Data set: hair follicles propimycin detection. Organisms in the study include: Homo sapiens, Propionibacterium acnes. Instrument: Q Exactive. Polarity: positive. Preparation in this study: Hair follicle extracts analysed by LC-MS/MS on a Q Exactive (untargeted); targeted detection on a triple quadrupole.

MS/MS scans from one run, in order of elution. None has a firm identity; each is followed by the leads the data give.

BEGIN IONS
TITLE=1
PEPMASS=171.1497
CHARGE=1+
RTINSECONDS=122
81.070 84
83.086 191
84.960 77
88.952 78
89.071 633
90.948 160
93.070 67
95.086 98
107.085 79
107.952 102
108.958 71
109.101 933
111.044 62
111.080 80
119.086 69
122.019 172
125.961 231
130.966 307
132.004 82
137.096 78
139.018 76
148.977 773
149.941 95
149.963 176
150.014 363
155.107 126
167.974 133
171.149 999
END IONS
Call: Tentative composition C9H19N2O+.

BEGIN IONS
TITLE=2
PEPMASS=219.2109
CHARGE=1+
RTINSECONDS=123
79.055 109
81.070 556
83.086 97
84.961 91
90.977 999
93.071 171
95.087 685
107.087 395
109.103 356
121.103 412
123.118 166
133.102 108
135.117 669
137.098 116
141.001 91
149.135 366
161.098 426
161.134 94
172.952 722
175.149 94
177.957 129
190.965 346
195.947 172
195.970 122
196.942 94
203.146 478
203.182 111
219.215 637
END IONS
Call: The ion is C16H27+. A better scan would help confirm this.

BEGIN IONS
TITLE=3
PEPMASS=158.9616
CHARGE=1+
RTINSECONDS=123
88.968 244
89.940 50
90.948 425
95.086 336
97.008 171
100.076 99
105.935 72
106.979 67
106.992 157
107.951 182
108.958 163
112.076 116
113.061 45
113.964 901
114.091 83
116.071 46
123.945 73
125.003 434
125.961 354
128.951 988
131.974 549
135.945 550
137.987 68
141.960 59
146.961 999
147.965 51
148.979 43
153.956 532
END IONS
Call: Likely inorganic or metal-containing ion. Estimated probability 0.80.

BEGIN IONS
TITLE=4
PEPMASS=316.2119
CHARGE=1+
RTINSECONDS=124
81.071 33 C6H9+
83.086 26 C6H11+
84.082 27 C5H10N+
95.086 58 C7H11+
102.091 301 C5H12NO+
115.040 25 C5H7O3+
123.117 102
159.065 182 C7H11O4+
176.092 140 C7H14NO4+
216.123 559 C10H18NO4+
217.130 70
299.260 24
316.211 999 precursor
END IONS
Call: [M+H]+ of C16H29NO5; best candidate, uncertain: COC(=O)CCC(=O)OCCN1C(C)(C)CC(O)CC1(C)C. Estimated probability 0.63.
Possible structures for C16H29NO5 [M+H]+ (probability): 0.63 COC(=O)CCC(=O)OCCN1C(C)(C)CC(O)CC1(C)C | 0.06 C=C(CC(=O)OC)OOCCN1C(C)(C)CC(O)CC1(C)C | 0.03 COC(=O)CCC(=O)OCCN1C(C)(C)CCC(O)C1(C)C | 0.28 something else

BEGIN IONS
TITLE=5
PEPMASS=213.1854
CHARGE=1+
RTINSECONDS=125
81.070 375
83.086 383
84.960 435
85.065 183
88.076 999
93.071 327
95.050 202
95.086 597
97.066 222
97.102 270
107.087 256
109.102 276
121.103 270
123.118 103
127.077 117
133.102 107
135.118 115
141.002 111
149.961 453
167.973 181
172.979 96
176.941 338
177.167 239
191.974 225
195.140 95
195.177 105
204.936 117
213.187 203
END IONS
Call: Likely formula C13H24O2 ([M+H]+, ion C13H25O2+).

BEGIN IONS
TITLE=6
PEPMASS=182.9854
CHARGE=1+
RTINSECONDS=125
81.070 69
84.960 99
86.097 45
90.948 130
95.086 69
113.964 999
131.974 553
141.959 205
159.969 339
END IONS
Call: Likely inorganic or metal-containing ion. Estimated probability 0.80.

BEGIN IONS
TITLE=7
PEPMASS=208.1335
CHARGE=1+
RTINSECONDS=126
81.070 158 C6H9+
83.050 130 C5H7O+
83.086 76 C6H11+
84.960 409
89.060 84
93.071 130 C7H9+
95.050 44 C6H7O+
95.085 222 C7H11+
102.971 127
107.050 100
107.087 105
109.102 156
120.082 69 C8H10N+ (C4H8O2 lost)
120.982 79
121.103 175
123.118 48
135.082 44
135.117 149
143.997 213
149.060 999 C9H9O2+ (C3H9N lost)
149.134 86
150.066 116
151.041 75
184.972 87
191.180 164
192.105 131
203.941 90
208.133 865 precursor
END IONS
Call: Likely formula C12H18NO2 ([M]+, ion C12H18NO2+). Estimated probability 0.72.

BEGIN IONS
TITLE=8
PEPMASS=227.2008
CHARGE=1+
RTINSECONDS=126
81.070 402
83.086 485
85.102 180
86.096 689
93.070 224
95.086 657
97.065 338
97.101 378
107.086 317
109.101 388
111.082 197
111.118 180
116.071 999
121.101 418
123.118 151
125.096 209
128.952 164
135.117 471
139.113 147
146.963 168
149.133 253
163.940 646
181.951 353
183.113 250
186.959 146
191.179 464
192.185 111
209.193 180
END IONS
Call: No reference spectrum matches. No confident formula. Mass differences fit 2 H2O to 191.179. By mass alone: 109.101 C8H13+, 97.101 C7H13+, 97.065 C6H9O+, 95.086 C7H11+, 85.102 C6H13+, 83.086 C6H11+, 81.070 C6H9+.
